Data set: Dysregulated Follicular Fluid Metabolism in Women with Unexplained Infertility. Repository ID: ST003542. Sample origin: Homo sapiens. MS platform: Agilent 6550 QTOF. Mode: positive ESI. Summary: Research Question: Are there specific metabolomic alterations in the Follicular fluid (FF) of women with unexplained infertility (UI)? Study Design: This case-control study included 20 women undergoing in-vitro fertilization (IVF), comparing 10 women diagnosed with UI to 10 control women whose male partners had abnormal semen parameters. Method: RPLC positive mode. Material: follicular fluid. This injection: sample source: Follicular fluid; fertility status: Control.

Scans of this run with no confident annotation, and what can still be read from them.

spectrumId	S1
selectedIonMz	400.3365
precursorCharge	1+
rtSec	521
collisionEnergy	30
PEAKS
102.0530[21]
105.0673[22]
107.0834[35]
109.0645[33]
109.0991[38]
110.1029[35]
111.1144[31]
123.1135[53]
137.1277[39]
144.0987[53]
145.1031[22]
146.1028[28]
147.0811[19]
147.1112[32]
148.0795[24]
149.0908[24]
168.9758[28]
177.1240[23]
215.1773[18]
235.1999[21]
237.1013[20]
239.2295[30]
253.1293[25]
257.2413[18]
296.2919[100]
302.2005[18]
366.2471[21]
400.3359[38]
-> By mass alone: 149.0908 C5H13N2O3+, 147.1112 C6H15N2O2+, 109.0645 C7H9O+. Formula: undetermined. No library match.

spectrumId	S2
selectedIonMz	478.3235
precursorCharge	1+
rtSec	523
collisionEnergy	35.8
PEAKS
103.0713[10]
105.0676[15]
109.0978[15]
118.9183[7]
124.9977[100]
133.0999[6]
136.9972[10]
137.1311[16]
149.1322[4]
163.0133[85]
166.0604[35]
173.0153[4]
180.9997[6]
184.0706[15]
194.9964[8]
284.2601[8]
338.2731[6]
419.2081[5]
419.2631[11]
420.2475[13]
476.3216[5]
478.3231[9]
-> By mass alone: 137.1311 C10H17+, 133.0999 C10H13+. Formula candidates: C26H44N3O5+, score 0.17. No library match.

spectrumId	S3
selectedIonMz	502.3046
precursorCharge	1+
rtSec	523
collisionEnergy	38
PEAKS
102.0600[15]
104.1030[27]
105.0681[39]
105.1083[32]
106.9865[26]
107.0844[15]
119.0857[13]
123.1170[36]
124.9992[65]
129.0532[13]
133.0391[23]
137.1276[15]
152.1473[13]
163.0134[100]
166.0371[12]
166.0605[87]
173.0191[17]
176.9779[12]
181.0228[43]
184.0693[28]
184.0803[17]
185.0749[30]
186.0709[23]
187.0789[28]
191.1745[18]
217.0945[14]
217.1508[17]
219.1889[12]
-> By mass alone: 107.0844 C8H11+, 105.0681 C8H9+. Formula: undetermined. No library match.

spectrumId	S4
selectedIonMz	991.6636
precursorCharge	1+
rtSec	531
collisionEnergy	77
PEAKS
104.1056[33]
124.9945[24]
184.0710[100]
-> Best ion formula, uncertain: C48H101N2O14P2+. Estimated probability 0.71.
Fragment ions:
  m/z 184.0710 C5H15NO4P+
  m/z 104.1056 C5H14NO+

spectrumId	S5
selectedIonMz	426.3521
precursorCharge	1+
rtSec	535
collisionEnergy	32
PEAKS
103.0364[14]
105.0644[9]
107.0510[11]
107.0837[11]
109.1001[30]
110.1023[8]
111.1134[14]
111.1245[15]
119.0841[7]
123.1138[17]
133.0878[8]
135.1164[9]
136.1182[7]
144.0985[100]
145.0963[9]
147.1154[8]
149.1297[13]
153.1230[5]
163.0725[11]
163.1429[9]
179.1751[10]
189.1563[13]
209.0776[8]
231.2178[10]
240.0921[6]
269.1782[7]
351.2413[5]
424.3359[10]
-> Best ion formula, uncertain: C25H48NO4+. This scan alone may not settle the call. Some main peaks are unassigned, so the spectrum may be mixed.

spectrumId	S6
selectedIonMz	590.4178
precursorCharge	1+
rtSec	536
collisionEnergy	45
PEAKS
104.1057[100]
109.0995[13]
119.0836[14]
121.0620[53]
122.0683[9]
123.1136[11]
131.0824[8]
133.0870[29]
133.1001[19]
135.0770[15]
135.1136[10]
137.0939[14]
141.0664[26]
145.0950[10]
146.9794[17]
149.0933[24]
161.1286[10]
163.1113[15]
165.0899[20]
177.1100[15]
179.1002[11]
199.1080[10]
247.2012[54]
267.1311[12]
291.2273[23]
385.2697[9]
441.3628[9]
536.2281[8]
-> By mass alone: 163.1113 C11H15O+, 133.1001 C10H13+, 109.0995 C8H13+, 104.1057 C5H14NO+. Possible markers: 104.1057 (choline). Formula: undetermined. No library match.

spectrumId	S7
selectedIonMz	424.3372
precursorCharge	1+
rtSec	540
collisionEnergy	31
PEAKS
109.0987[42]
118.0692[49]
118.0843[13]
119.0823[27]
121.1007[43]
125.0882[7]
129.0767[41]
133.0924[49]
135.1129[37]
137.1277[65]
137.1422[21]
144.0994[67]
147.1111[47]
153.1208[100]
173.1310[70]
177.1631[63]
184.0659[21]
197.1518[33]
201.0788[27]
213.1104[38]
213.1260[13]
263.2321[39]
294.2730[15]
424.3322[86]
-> By mass alone: 173.1310 C13H17+, 147.1111 C6H15N2O2+, 121.1007 C9H13+. Formula: undetermined. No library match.

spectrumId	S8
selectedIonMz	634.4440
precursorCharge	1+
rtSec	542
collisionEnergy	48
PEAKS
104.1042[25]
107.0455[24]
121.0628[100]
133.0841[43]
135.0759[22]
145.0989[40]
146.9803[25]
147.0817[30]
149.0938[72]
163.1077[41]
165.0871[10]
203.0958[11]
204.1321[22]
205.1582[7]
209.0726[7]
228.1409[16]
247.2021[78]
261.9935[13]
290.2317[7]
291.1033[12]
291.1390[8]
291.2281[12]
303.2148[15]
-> The ion is C33H64NO10+. This scan alone may not settle the call. Some main peaks are unassigned, so the spectrum may be mixed.

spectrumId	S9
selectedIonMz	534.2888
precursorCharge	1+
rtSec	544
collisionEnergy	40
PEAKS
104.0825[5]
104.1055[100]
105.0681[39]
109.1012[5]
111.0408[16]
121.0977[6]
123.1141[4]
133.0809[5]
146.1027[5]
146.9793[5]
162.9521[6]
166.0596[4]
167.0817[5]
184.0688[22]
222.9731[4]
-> A weak lead: LPC 16:0, C24H50NO7P, [M+K]+. Another ion of the same compound would help confirm this. Estimated probability 0.58.
Fragment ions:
  m/z 109.1012 C8H13+
  m/z 105.0681 C8H9+
  m/z 104.1055 C5H14NO+

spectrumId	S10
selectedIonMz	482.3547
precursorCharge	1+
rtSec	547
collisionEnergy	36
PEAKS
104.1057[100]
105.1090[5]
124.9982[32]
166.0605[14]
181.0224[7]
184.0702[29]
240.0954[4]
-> Likely the lipid LPC O-16:0 (C24H52NO6P, [M+H]+). Estimated probability 0.89.
Fragment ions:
  m/z 166.0605 C5H13NO3P+
  m/z 124.9982 C2H6O4P+
  m/z 104.1057 C5H14NO+

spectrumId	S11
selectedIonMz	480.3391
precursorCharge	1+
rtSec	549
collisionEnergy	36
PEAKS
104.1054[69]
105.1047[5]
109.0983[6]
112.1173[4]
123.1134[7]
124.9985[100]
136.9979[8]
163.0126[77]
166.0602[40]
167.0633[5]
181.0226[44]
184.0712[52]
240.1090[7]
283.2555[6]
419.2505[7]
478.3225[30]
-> Likely formula C24H50NO6P ([M+H]+, ion C24H51NO6P+). Likely class: Glycerophospholipids. Estimated probability 0.96.
Fragment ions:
  m/z 184.0712 C5H15NO4P+
  m/z 166.0602 C9H10O3+•
  m/z 136.9979 C3H6O4P+
  m/z 124.9985 C2H6O4P+
  m/z 104.1054 C5H14NO+

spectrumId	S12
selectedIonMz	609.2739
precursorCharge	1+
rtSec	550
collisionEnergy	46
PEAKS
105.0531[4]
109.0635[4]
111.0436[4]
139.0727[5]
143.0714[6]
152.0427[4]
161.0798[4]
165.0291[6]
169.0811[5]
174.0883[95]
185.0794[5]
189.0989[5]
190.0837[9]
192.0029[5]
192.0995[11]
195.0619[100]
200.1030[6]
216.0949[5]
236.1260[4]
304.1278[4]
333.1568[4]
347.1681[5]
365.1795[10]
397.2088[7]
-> The ion is C33H41N2O9+.

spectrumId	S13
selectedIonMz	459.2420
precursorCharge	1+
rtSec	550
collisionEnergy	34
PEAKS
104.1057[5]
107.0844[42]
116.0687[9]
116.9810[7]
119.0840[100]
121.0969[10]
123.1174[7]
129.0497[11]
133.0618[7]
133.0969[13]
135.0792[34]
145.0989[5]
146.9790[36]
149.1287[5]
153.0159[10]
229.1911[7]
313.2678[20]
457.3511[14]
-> By mass alone: 119.0840 C9H11+, 116.0687 C5H10NO2+, 107.0844 C8H11+. Formula: undetermined. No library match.

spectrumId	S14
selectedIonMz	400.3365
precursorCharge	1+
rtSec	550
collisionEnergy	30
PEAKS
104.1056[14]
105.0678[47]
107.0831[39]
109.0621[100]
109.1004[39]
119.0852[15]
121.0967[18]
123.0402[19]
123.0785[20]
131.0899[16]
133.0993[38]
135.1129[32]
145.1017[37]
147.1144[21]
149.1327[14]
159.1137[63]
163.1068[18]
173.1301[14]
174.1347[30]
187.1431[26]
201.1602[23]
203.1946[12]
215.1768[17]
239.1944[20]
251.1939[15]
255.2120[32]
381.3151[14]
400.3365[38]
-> Best ion formula, uncertain: C23H46NO4+. This scan alone may not settle the call. Some main peaks are unassigned, so the spectrum may be mixed.

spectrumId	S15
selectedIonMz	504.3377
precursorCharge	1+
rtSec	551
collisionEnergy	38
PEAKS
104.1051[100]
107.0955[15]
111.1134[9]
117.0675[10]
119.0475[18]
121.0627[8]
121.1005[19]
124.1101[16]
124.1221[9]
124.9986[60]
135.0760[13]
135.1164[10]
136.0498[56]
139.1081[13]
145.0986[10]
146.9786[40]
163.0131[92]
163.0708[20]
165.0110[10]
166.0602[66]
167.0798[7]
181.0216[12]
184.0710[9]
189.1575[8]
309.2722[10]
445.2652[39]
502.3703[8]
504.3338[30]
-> The ion is C24H52NNaO6P+. Likely class: Glycerophospholipids. Another ion of the same compound would help confirm this. Estimated probability 0.98.
Fragment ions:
  m/z 504.3338 C24H52NNaO6P+ (precursor)
  m/z 445.2652 C21H43NaO6P+
  m/z 309.2722 C18H38NaO2+
  m/z 181.0216 C3H11NaO5P+
  m/z 166.0602 C9H10O3+•
  m/z 139.1081 C7H16NaO+
  m/z 136.0498 C8H8O2+•
  m/z 135.1164 C10H15+
  m/z 124.1101 C8H14N+
  m/z 121.1005 C9H13+
  m/z 119.0475 C8H7O+

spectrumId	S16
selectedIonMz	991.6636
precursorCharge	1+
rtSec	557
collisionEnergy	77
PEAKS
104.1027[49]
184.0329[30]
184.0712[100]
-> A weak lead: LPC 16:0, C24H50NO7P, [2M+H]+. Another ion of the same compound would help confirm this. Estimated probability 0.63.
Fragment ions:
  m/z 184.0712 C5H15NO4P+

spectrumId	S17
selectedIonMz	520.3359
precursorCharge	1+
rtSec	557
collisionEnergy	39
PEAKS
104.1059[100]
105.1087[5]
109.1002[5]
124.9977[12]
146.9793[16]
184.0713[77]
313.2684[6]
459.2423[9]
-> Likely formula C26H50NO7P ([M+H]+, ion C26H51NO7P+). Likely class: Glycerophospholipids. Estimated probability 0.85.
Fragment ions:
  m/z 184.0713 C5H15NO4P+
  m/z 109.1002 C8H13+
  m/z 104.1059 C5H14NO+

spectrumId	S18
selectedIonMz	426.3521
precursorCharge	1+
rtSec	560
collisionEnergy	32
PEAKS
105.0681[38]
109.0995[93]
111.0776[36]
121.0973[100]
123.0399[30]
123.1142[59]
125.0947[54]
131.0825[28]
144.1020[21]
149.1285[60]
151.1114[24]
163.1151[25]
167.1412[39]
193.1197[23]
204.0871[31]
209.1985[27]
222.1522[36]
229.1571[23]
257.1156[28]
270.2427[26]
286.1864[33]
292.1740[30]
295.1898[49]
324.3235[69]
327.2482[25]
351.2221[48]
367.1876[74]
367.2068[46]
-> Best ion formula, uncertain: C25H48NO4+. This scan alone may not settle the call. Some main peaks are unassigned, so the spectrum may be mixed.

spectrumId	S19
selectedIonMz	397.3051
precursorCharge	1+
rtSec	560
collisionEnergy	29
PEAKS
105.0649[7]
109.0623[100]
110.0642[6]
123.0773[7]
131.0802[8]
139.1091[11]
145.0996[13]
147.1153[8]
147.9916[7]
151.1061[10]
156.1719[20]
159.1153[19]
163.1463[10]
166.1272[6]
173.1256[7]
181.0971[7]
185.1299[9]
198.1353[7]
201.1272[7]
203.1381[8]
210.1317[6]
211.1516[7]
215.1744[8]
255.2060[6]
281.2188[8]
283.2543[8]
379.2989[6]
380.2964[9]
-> Best ion formula, uncertain: C27H41O2+. This scan alone may not settle the call. Some main peaks are unassigned, so the spectrum may be mixed.
